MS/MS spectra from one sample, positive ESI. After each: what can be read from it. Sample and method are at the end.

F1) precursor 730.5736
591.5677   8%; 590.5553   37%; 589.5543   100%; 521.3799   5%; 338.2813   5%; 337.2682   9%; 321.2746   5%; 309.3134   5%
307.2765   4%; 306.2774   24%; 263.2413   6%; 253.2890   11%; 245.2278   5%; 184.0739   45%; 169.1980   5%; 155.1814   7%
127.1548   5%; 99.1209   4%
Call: Tentative composition C41H81NO7P+. Likely class: Glycerophospholipids. A better scan would help confirm this. Observed at 539 s.
Annotated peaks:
- 338.2813: C17H41NO3P+
- 253.2890: C18H37+
- 245.2278: C18H29+
- 184.0739: C5H15NO4P+

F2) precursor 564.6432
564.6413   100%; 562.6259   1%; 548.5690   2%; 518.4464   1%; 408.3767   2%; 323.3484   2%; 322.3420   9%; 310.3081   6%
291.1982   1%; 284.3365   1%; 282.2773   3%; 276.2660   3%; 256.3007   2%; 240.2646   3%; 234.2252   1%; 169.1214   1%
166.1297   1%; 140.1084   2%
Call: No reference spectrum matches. No formula scored well. Low-mass fragments fit 140.1084 C8H14NO+. Observed at 527 s.

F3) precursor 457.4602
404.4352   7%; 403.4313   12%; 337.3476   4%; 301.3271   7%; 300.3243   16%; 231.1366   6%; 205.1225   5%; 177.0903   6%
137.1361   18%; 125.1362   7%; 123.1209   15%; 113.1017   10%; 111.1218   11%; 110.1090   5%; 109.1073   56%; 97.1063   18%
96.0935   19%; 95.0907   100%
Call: C29H61O3+; most likely C29H60O3 as [M+H]+. No structure assigned. Much of the strong signal is not assigned to this ion. Observed at 540 s.

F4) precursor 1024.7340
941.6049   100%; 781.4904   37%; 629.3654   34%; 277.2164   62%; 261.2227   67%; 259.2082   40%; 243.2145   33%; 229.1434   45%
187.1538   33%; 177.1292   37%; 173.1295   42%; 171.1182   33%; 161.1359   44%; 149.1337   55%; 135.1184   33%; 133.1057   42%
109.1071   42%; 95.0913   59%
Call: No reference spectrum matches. No formula scored well. Low-mass fragments fit 171.1182 C13H15+, 149.1337 C11H17+, 135.1184 C10H15+. Observed at 520 s.

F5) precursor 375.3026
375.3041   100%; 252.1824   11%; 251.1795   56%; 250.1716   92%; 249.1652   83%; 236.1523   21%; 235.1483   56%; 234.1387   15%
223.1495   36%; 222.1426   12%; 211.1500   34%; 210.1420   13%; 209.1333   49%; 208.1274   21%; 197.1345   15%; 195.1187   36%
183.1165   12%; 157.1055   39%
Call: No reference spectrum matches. Candidate ion formulas, none certain: C28H39+ 0.59. Assuming C28H39+: fragment formulas: 251.1795 C19H23+, 249.1652 C19H21+, 235.1483 C18H19+, 223.1495 C17H19+, 211.1500 C16H19+, 209.1333 C16H17+, 197.1345 C15H17+, 195.1187 C15H15+. Observed at 476 s.

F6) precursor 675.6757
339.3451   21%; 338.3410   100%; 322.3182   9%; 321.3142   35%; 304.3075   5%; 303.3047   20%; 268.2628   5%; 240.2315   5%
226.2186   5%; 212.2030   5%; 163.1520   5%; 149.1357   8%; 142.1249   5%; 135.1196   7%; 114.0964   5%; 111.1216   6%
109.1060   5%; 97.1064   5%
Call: Ion formula C44H87N2O2+; adduct and structure open. Another ion of the same compound would help confirm this. Observed at 505 s.

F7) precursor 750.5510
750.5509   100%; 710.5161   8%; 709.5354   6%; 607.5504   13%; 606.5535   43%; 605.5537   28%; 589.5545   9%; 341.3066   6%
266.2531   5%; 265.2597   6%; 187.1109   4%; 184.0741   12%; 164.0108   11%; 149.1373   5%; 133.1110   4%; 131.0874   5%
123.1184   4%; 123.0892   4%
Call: Tentative composition C41H77NNaO9+. A better scan would help confirm this. Observed at 528 s.
Annotated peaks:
- 750.5509: C41H77NNaO9+ (precursor)
- 341.3066: C21H41O3+
- 187.1109: C11H16NaO+
- 123.1184: C9H15+

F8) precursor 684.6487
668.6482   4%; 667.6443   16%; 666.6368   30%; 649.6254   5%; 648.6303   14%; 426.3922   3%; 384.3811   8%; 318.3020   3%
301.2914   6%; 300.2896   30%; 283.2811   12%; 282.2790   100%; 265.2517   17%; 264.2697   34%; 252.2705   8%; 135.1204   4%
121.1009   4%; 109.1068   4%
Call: A weak lead: Cer 42:0;O4, C42H85NO5, [M+H]+. Observed at 559 s.
Annotated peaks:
- 648.6303: C42H82NO3+
- 300.2896: C18H38NO2+
- 282.2790: C18H36NO+
- 264.2697: C18H34N+
- 252.2705: C17H34N+
- 121.1009: C9H13+

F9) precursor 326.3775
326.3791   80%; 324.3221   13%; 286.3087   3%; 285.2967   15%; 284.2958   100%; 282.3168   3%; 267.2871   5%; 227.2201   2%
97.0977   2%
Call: Tentative composition C22H48N+. A better scan would help confirm this. Much of the strong signal is not assigned to this ion. Observed at 510 s.

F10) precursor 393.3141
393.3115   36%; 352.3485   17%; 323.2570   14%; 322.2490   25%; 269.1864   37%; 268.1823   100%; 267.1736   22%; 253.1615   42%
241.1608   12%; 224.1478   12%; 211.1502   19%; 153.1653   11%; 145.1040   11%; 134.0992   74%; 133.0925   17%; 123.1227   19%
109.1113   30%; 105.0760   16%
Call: Tentative composition C28H41O+. Much of the strong signal is not assigned to this ion. Observed at 540 s.

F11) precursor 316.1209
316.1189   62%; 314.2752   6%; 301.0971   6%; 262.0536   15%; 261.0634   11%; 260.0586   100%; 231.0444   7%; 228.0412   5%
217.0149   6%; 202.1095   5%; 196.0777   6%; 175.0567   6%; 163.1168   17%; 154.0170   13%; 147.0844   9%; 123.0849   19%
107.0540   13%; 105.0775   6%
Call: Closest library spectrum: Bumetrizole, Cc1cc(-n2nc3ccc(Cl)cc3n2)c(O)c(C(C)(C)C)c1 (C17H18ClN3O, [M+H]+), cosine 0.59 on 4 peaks; too weak to name it. Candidate ion formulas, none certain: C14H22NO5S+ 0.13. Observed at 493 s.

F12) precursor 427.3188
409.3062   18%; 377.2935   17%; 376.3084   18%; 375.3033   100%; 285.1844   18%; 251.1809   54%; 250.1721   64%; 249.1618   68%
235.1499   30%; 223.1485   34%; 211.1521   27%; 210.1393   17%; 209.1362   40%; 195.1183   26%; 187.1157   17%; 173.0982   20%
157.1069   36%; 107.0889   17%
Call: Ion formula C28H43O3+; adduct and structure open. A better scan would help confirm this. Observed at 477 s.

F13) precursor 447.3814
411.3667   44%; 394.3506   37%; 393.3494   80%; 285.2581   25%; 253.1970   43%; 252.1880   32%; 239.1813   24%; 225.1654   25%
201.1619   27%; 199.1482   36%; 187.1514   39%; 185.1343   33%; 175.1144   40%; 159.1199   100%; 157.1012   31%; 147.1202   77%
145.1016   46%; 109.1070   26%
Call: Ion formula C29H51O3+; adduct and structure open. Another ion of the same compound would help confirm this. Much of the strong signal is not assigned to this ion. Observed at 523 s.

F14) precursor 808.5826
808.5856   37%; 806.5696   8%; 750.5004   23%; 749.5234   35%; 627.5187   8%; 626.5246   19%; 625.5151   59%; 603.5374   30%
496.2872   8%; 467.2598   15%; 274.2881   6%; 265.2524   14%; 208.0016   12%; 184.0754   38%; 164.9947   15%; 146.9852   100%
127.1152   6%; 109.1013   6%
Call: Probably PC 38:5, C46H82NO8P, as [M+H]+. A better scan would help confirm this. Observed at 470 s.
Annotated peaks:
- 808.5856: C46H83NO8P+ (precursor)
- 603.5374: C39H71O4+
- 496.2872: C26H43NO6P+
- 467.2598: C25H40O6P+
- 265.2524: C18H33O+
- 208.0016: C5H7NO6P+
- 164.9947: C4H6O5P+
- 146.9852: C4H4O4P+
- 109.1013: C8H13+

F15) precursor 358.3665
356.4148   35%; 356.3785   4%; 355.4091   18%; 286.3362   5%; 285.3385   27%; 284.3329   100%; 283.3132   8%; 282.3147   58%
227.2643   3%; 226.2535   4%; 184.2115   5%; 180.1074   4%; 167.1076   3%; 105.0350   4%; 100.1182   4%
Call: Ion formula C22H48NO2+; adduct and structure open. A better scan would help confirm this. Observed at 548 s.

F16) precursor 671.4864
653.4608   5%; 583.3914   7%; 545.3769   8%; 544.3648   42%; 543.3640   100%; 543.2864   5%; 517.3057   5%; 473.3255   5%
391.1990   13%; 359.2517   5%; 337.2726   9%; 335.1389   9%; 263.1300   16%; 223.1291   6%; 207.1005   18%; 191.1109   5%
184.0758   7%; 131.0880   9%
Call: Tentative composition C39H68NaO7+. Another ion of the same compound would help confirm this. Observed at 536 s.

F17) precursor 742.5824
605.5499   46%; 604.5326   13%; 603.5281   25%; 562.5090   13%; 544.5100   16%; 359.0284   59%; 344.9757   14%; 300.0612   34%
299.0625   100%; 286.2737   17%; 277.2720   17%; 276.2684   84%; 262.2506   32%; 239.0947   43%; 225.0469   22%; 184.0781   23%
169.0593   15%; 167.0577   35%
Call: Ion formula C42H80NO9+; adduct and structure open. Observed at 542 s.

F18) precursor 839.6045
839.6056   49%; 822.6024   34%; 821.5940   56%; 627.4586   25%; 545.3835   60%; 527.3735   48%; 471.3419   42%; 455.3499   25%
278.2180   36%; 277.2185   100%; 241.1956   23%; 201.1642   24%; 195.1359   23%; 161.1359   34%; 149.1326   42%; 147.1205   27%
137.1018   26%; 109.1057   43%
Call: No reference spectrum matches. No formula scored well. Low-mass fragments fit 149.1326 C11H17+. Observed at 548 s.

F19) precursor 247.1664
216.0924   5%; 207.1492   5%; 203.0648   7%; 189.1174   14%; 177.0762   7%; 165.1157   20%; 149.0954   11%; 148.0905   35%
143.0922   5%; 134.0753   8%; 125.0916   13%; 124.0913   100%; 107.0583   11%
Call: Ion formula C12H19N6+; adduct and structure open. A better scan would help confirm this. Much of the strong signal is not assigned to this ion. Observed at 514 s.

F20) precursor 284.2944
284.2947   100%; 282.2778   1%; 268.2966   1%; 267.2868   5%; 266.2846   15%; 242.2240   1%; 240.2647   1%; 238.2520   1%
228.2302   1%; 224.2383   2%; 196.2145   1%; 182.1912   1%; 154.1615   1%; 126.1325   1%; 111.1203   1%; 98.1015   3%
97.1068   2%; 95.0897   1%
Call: C18H38NO+; most likely C18H37NO as [M+H]+. No structure assigned. A better scan would help confirm this. Observed at 510 s.
Annotated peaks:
- 284.2947: C18H38NO+ (precursor)
- 266.2846: C18H36N+
- 224.2383: C15H30N+
- 182.1912: C12H24N+

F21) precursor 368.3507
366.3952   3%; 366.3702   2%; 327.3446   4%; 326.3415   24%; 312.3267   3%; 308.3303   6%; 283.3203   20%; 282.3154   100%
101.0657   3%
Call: Ion formula C23H46NO2+; adduct and structure open. A better scan would help confirm this. Observed at 545 s.
Annotated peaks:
- 326.3415: C21H44NO+
- 282.3154: C19H40N+

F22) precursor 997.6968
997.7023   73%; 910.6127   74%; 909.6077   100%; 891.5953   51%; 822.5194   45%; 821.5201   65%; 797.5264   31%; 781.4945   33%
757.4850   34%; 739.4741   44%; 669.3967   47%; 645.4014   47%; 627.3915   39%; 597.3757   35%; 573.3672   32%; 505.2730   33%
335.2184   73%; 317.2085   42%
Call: Tentative composition C61H99NaO7P+. Another ion of the same compound would help confirm this. Observed at 549 s.
Annotated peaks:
- 997.7023: C61H99NaO7P+ (precursor)
- 797.5264: C49H75NaO5P+
- 781.4945: C48H71NaO5P+
- 573.3672: C32H55NaO5P+
- 317.2085: C18H30NaO3+

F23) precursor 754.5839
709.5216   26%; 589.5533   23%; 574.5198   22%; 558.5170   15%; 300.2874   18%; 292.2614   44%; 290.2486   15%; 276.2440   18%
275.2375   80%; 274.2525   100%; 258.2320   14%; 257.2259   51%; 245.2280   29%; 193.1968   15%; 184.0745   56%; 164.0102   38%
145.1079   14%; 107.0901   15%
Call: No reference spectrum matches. No formula scored well. Observed at 509 s.

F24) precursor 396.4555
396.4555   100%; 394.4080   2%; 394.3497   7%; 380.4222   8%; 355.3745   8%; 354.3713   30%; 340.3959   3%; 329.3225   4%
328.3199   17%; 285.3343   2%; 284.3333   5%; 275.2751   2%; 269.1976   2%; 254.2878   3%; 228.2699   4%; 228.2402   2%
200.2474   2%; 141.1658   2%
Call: Tentative composition C27H58N+. Observed at 543 s.

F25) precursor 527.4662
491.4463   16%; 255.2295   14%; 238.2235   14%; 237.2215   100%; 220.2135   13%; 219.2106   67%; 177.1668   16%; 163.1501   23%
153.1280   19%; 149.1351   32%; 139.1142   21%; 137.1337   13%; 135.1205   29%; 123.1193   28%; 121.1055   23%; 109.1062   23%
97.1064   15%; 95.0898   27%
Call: Tentative composition C32H63O5+. A better scan would help confirm this. Much of the strong signal is not assigned to this ion. Observed at 522 s.

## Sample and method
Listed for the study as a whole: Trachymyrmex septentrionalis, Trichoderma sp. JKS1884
Instrument: maXis
Extract: dichloromethane:methanol 2:1
Treatment: Trichoderma sp. JKS1884
Material: fungus garden
Time: day 2
Project: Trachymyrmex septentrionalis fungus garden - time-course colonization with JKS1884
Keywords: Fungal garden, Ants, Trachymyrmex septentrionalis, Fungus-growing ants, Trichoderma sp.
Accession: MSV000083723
